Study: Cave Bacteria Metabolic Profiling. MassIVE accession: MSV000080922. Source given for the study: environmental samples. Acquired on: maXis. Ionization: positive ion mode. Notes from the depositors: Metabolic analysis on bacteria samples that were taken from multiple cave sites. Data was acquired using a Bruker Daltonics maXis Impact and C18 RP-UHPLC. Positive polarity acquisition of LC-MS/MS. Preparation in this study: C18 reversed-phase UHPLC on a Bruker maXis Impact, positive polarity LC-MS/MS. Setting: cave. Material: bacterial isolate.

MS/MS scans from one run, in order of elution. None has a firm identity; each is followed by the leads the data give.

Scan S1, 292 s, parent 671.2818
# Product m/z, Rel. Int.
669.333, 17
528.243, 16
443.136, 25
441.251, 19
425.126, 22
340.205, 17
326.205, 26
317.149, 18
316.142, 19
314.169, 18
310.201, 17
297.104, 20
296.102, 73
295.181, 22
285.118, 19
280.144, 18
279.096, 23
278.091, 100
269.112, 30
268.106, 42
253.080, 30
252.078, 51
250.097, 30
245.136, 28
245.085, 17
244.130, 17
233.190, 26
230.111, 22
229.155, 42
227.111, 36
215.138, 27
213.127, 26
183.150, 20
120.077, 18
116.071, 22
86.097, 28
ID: Low-mass fragments fit 116.071 C5H10NO2+, 86.097 C5H12N+.

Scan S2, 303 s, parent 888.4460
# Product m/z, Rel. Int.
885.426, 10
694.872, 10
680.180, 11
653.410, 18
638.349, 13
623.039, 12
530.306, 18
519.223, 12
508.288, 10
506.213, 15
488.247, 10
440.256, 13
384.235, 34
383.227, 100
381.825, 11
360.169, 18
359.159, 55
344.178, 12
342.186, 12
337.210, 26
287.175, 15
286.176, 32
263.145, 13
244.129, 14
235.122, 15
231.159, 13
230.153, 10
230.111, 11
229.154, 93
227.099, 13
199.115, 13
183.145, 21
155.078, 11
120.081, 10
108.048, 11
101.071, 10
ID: Low-mass fragments fit 101.071 C4H9N2O+.

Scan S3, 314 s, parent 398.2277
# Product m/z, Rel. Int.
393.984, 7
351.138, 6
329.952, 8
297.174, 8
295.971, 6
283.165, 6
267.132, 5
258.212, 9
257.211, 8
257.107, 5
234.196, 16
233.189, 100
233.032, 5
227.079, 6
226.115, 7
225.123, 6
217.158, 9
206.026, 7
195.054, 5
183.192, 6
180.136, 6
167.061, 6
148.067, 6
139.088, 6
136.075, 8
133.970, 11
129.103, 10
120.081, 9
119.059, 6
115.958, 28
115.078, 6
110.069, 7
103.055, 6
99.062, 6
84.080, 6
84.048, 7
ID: A weak lead: LPE 12:0, C17H36NO7P, [M+H]+. This scan alone may not settle the call. Estimated probability 0.54.
Peak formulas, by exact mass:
84.080 C5H10N+
103.055 C8H7+
120.081 C8H10N+
136.075 C8H10NO+
217.158 C15H21O+ (loss of C2H16NO6P)
225.123 C9H22O4P+ (loss of C8H15NO3)
233.189 C16H25O+ (loss of CH12NO6P)
257.211 C15H29O3+ (loss of C2H8NO4P)
283.165 C12H28O5P+ (loss of C5H9NO2)

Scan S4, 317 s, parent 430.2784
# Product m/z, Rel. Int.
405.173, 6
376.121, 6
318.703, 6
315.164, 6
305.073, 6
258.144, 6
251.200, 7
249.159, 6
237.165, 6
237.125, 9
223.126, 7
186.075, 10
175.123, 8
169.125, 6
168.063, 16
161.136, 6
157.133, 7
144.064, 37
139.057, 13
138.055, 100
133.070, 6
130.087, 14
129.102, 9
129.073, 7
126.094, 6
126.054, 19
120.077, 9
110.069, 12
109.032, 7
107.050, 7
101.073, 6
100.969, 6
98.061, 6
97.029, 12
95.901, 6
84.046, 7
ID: Ion formula probably C22H40NO7+. Estimated probability 0.63.
Peak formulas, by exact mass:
84.046 C4H6NO+
97.029 C5H5O2+
98.061 C5H8NO+
107.050 C7H7O+
126.054 C6H8NO2+
130.087 C6H12NO2+
138.055 C7H8NO2+
186.075 C8H12NO4+
251.200 C16H27O2+ (loss of C6H13NO5)

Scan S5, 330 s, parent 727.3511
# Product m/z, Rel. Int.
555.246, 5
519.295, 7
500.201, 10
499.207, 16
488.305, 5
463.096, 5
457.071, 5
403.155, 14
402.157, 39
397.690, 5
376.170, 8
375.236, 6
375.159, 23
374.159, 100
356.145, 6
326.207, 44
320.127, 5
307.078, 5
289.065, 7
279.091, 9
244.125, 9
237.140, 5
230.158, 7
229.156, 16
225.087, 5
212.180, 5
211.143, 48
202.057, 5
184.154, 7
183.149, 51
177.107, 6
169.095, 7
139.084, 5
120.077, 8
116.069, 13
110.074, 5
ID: Low-mass fragments fit 116.069 C5H10NO2+.

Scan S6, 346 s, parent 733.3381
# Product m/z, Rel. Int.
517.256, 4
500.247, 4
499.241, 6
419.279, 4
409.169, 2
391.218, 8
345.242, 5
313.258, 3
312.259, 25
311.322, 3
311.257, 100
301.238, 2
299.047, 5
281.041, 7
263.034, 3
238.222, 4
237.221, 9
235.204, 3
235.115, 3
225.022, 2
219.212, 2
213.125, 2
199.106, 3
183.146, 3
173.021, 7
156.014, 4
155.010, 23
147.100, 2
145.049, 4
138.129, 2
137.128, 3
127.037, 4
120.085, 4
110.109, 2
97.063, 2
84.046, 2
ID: Tentative formulas, best first: C41H53N2O6S2+, score 0.14.

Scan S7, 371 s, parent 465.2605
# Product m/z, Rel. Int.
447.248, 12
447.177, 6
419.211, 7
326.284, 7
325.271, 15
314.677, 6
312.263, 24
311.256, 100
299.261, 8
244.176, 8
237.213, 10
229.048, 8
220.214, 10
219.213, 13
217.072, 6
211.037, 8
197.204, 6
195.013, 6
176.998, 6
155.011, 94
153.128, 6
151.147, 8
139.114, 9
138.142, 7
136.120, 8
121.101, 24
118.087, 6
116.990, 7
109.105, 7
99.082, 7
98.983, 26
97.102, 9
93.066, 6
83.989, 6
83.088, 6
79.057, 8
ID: Ion formula probably C22H42O8P+. Class: Glycerophospholipids. This scan alone may not settle the call. Estimated probability 0.79.
Peak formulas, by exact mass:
97.102 C7H13+
98.983 H4O4P+
99.082 C6H11O+
121.101 C9H13+
151.147 C11H19+
153.128 C10H17O+
219.213 C16H27+
299.261 C18H35O3+ (loss of C4H7O5P)
311.256 C19H35O3+ (loss of C3H7O5P)
325.271 C20H37O3+ (loss of C2H5O5P)
447.248 C22H40O7P+ (loss of H2O)

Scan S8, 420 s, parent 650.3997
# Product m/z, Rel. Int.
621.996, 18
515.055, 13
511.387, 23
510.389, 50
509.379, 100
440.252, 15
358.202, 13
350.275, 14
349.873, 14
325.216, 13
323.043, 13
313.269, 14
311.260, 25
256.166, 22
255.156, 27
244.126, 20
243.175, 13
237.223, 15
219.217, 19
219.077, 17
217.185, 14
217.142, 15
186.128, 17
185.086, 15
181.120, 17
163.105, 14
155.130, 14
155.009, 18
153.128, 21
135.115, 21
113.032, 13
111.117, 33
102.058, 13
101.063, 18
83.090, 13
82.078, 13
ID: Ion formula probably C32H61NO10P+.
Peak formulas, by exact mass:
111.117 C8H15+
153.128 C10H17O+
155.009 C3H8O5P+
181.120 C11H17O2+
186.128 C13H16N+
217.142 C11H21O4+
219.077 C9H16O4P+
237.223 C16H29O+
243.175 C17H23O+
256.166 C10H27NO4P+
311.260 C19H35O3+
358.202 C14H33NO7P+
510.389 C26H57NO6P+ (loss of C6H4O4)
